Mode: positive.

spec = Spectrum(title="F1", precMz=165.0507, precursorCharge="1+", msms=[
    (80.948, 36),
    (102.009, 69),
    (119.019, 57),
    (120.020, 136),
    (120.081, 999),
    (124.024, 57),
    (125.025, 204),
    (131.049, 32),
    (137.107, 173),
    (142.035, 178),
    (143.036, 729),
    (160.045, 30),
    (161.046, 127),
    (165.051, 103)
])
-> Best ion formula, uncertain: C5H13N2S2+. Another ion of the same compound would help confirm this. Much of the strong signal is not assigned to this ion. Elutes at 515 s. CE 30.

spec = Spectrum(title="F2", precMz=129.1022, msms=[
    (59.061, 252, "C2H7N2+ loss of C4H6O"),
    (61.048, 19),
    (68.050, 75, "C4H6N+ loss of C2H7NO"),
    (70.066, 79, "C4H8N+ loss of C2H5NO"),
    (71.050, 105, "C4H7O+ loss of C2H6N2"),
    (71.061, 43, "C3H7N2+ loss of C3H6O"),
    (83.061, 49, "C4H7N2+ loss of C2H6O"),
    (85.076, 58, "C4H9N2+ loss of C2H4O"),
    (88.076, 31, "C4H10NO+ loss of C2H3N"),
    (88.896, 17),
    (111.092, 323, "C6H11N2+ loss of H2O"),
    (112.076, 29, "C6H10NO+ loss of NH3"),
    (129.102, 999, "C6H13N2O+ precursor")
])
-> Likely formula C6H12N2O ([M+H]+, ion C6H13N2O+). Confidence 0.77. Elutes at 511 s. CE 30.

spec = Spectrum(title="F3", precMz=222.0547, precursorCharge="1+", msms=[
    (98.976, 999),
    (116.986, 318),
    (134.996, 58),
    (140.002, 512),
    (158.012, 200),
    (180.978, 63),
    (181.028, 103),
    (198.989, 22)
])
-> Reads as calcium adduct ion (CaC8H12N3O2+). Confidence 0.70. Elutes at 518 s. CE 30.

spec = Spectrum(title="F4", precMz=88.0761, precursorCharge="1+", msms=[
    (59.050, 314, "C3H7O+ loss of CH3N"),
    (70.066, 191, "C4H8N+ loss of H2O"),
    (71.050, 87, "C4H7O+ loss of NH3"),
    (88.076, 999, "C4H10NO+ precursor")
])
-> Best ion formula, uncertain: C4H10NO+. Confidence 0.88. Elutes at 509 s. CE 30.
Chance of each structure for C4H9NO [M+H]+: 0.14 3-ethyloxiran-2-amine, CCC1OC1N | 0.12 3,3-dimethyloxiran-2-amine, CC1(C)OC1N | 0.09 Isobutyramide, CC(C)C(N)=O | 0.65 not listed

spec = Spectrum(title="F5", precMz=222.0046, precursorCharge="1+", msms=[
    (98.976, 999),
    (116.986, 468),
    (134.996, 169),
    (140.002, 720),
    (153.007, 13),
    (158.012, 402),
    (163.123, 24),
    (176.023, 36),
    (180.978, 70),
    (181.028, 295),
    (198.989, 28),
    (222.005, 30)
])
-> Reads as calcium adduct ion (CaC6H9NO4Na+). Confidence 0.94. The spectrum may be mixed. Elutes at 507 s. CE 30.

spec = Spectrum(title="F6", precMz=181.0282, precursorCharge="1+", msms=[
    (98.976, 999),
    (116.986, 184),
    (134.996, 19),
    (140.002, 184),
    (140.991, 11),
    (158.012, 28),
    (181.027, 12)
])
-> Reads as calcium adduct ion (CaC6H9N2O2+). Confidence 0.89. Elutes at 515 s. CE 30.

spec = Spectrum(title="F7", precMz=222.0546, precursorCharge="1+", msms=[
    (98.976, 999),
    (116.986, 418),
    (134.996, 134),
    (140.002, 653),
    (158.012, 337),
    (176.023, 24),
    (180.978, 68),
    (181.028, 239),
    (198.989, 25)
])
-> Reads as calcium adduct ion (CaC8H12N3O2+). Confidence 0.70. Elutes at 510 s. CE 30.

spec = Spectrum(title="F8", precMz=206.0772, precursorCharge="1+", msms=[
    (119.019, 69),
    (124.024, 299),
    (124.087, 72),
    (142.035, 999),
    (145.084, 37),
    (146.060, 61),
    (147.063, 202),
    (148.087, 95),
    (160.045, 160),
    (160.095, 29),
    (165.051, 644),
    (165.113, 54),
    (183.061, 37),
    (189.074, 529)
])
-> Reads as magnesium adduct ion (MgC8H12N3O2+). This scan alone may not settle the call. Confidence 0.74. Elutes at 508 s. CE 30.

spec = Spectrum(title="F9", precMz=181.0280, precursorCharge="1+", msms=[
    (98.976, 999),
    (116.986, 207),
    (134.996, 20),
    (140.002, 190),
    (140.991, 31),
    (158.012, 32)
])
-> Reads as calcium adduct ion (CaC6H9N2O2+). Confidence 0.89. Elutes at 512 s. CE 30.

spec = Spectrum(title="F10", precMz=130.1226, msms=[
    (57.034, 6),
    (57.071, 10),
    (69.070, 28, "C5H9+ loss of C2H7NO"),
    (70.066, 7),
    (72.940, 6),
    (74.097, 8),
    (84.081, 39, "C5H10N+ tetrahydropyridinium (piperidine type)"),
    (86.097, 9),
    (88.076, 6),
    (99.081, 8),
    (103.055, 7),
    (105.104, 6),
    (112.112, 279, "C7H14N+ loss of H2O"),
    (130.123, 999, "C7H16NO+ precursor")
])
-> [M+H]+ of C7H15NO, probably OCCN1CCCCC1. Class: Piperidines. Confidence 0.80. Elutes at 514 s. CE 30.
Chance of each structure for C7H15NO [M+H]+: 0.80 OCCN1CCCCC1 | 0.20 not listed

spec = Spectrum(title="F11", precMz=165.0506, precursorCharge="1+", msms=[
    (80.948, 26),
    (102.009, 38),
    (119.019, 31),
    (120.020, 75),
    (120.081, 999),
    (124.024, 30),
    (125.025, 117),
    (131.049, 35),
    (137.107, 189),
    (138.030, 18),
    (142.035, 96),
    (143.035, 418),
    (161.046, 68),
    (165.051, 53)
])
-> Formula: undetermined. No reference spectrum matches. Elutes at 512 s. CE 30.

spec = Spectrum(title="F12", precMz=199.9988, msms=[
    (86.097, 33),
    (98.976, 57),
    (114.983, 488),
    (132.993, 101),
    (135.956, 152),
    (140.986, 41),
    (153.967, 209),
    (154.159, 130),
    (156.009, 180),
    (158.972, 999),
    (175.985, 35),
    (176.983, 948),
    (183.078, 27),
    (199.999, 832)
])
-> Likely inorganic or metal-containing ion. Confidence 0.80. Elutes at 509 s. CE 30.

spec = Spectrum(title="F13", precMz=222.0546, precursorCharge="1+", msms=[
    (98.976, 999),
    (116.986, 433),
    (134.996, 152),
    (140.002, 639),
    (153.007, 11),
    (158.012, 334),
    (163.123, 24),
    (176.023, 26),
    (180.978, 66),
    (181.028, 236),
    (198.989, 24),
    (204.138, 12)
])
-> Reads as calcium adduct ion (CaC8H12N3O2+). Confidence 0.70. Elutes at 506 s. CE 30.

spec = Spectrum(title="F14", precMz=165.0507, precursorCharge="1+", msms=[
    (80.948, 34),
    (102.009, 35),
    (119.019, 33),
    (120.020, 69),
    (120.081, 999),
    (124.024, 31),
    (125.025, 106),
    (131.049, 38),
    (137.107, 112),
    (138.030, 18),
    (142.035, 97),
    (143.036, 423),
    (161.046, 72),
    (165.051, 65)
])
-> Formula: undetermined. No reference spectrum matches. Elutes at 508 s. CE 30.

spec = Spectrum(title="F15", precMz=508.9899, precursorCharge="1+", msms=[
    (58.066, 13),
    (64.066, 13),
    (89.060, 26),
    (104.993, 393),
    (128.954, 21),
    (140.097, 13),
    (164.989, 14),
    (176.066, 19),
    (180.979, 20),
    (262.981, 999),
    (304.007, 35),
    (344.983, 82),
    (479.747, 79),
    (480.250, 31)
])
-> Likely inorganic or metal-containing ion. Confidence 0.80. The spectrum may be mixed. Elutes at 517 s. CE 30.

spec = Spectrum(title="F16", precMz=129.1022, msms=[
    (59.061, 364, "C2H7N2+ loss of C4H6O"),
    (62.982, 46),
    (68.050, 59, "C4H6N+ loss of C2H7NO"),
    (70.066, 38, "C4H8N+ loss of C2H5NO"),
    (71.050, 194, "C4H7O+ loss of C2H6N2"),
    (71.061, 53, "C3H7N2+ loss of C3H6O"),
    (73.951, 29),
    (83.061, 35, "C4H7N2+ loss of C2H6O"),
    (85.077, 30, "C4H9N2+ loss of C2H4O"),
    (88.076, 37, "C4H10NO+ loss of C2H3N"),
    (111.092, 190, "C6H11N2+ loss of H2O"),
    (112.076, 63, "C6H10NO+ loss of NH3"),
    (127.167, 20),
    (129.102, 999, "C6H13N2O+ precursor")
])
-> Likely formula C6H12N2O ([M+H]+, ion C6H13N2O+). Confidence 0.76. Elutes at 517 s. CE 30.

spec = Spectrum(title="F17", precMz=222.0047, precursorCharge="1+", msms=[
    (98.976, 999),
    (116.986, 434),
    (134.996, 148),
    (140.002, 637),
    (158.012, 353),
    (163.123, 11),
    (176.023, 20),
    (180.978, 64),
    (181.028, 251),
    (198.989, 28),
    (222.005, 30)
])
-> Reads as calcium adduct ion (CaC6H9NO4Na+). Confidence 0.94. The spectrum may be mixed. Elutes at 515 s. CE 30.

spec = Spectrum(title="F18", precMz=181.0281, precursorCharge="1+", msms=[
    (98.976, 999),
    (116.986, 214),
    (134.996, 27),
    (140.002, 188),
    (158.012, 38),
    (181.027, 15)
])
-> Reads as calcium adduct ion (CaC6H9N2O2+). Confidence 0.89. Elutes at 508 s. CE 30.

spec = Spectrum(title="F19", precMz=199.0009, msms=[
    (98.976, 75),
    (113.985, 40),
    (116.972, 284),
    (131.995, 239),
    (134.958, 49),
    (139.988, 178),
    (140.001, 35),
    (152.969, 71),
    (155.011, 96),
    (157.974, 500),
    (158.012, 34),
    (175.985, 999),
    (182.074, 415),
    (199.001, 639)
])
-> Likely inorganic or metal-containing ion. Confidence 0.80. Elutes at 511 s. CE 30.

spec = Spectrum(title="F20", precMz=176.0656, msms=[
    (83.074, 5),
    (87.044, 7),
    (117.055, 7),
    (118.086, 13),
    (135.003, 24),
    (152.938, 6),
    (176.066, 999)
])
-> Formula: undetermined. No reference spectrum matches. Elutes at 518 s. CE 30.

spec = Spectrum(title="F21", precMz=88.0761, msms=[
    (53.039, 57, "C4H5+ loss of H2O + NH3"),
    (55.075, 59),
    (58.066, 110, "C3H8N+ loss of CH2O"),
    (59.050, 375, "C3H7O+ loss of CH3N"),
    (65.890, 54),
    (70.066, 215, "C4H8N+ loss of H2O"),
    (71.050, 103, "C4H7O+ loss of NH3"),
    (71.061, 74),
    (73.892, 59),
    (88.076, 999, "C4H10NO+ precursor")
])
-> Best ion formula, uncertain: C4H10NO+. Confidence 0.88. Elutes at 516 s. CE 30.
Chance of each structure for C4H9NO [M+H]+: 0.14 3-ethyloxiran-2-amine, CCC1OC1N | 0.12 3,3-dimethyloxiran-2-amine, CC1(C)OC1N | 0.09 Isobutyramide, CC(C)C(N)=O | 0.65 not listed

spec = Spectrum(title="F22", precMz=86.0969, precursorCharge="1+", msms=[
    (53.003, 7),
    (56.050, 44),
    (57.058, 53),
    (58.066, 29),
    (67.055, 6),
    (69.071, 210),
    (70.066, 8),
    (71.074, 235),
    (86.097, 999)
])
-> Precursor loses NH3 to 69.071, C2H4 to 58.066. Formula: undetermined. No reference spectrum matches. Elutes at 515 s. CE 30.

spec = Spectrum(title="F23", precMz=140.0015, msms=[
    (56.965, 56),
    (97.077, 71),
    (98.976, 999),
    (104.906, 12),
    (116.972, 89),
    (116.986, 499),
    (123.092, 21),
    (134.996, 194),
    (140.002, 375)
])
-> Likely inorganic or metal-containing ion. Confidence 0.80. Elutes at 517 s. CE 30.

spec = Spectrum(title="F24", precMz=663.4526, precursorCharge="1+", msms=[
    (57.071, 26),
    (383.140, 76, "C22H24O4P+"),
    (439.203, 419, "C26H32O4P+"),
    (495.265, 999, "C30H40O4P+"),
    (551.328, 148, "C34H48O4P+"),
    (607.390, 10)
])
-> Tentatively Tris(2,4-di-tert-butylphenyl)phosphate, CC(C)(C)c1ccc(OP(=O)(Oc2ccc(C(C)(C)C)cc2C(C)(C)C)Oc2ccc(C(C)(C)C)cc2C(C)(C)C)c(C(C)(C)C)c1 (C42H63O4P, [M+H]+). Class: Organic phosphoric acids and derivatives. Confidence 0.51. Elutes at 513 s. CE 30.
Chance of each structure for C42H63O4P [M+H]+: 0.51 Tris(2,4-di-tert-butylphenyl)phosphate, CC(C)(C)c1ccc(OP(=O)(Oc2ccc(C(C)(C)C)cc2C(C)(C)C)Oc2ccc(C(C)(C)C)cc2C(C)(C)C)c(C(C)(C)C)c1 | 0.04 tris(3,5-ditert-butylphenyl) phosphate, CC(C)(C)c1cc(OP(=O)(Oc2cc(C(C)(C)C)cc(C(C)(C)C)c2)Oc2cc(C(C)(C)C)cc(C(C)(C)C)c2)cc(C(C)(C)C)c1 | 0.45 not listed

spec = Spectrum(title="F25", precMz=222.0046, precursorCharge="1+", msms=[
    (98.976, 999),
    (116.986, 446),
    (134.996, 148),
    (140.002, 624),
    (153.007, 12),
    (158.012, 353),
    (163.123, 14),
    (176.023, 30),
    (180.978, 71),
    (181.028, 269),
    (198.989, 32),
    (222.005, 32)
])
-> Reads as calcium adduct ion (CaC6H9NO4Na+). Confidence 0.94. The spectrum may be mixed. Elutes at 510 s. CE 30.

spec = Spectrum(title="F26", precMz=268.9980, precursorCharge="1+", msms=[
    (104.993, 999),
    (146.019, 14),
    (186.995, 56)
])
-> Reads as salt cluster ion (C6H9O6Na4+). This scan alone may not settle the call. Confidence 0.95. Elutes at 515 s. CE 30.

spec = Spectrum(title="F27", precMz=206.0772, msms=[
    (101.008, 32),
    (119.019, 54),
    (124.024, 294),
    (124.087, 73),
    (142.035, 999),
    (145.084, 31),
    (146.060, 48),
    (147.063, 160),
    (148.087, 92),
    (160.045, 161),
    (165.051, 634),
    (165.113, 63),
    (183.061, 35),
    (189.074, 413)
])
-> Reads as magnesium adduct ion (MgC8H12N3O2+). This scan alone may not settle the call. Confidence 0.74. Elutes at 515 s. CE 30.

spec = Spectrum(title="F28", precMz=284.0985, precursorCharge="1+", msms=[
    (80.948, 16),
    (152.057, 999, "C5H6N5O+"),
    (261.054, 27)
])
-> Likely formula C10H13N5O5 ([M+H]+, ion C10H14N5O5+). Confidence 0.72. Elutes at 510 s. CE 30.
Chance of each structure for C10H13N5O5 [M+H]+: 0.32 Guanosine, Nc1nc2c(ncn2C2OC(CO)C(O)C2O)c(=O)[nH]1 | 0.06 Crotonoside, Nc1nc(O)nc2c1ncn2C1OC(CO)C(O)C1O | 0.62 not listed

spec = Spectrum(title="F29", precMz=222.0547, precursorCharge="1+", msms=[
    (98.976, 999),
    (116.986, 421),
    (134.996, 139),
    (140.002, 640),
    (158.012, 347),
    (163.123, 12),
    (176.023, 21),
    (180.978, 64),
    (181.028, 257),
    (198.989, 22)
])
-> Reads as calcium adduct ion (CaC8H12N3O2+). Confidence 0.70. Elutes at 514 s. CE 30.

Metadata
Organism: Mus musculus
Acquired on: Thermo Q Exactive HF-X Orbitrap
This injection: method: HILIC positive mode; treatment: fed (control); genotype: wild type; extract: acetonitrile/methanol/water 4/4/2; material: Liver; chromatography: HILIC; Merck ZIC-HILIC (2.1x100 mm, 3.5 μm)
Study: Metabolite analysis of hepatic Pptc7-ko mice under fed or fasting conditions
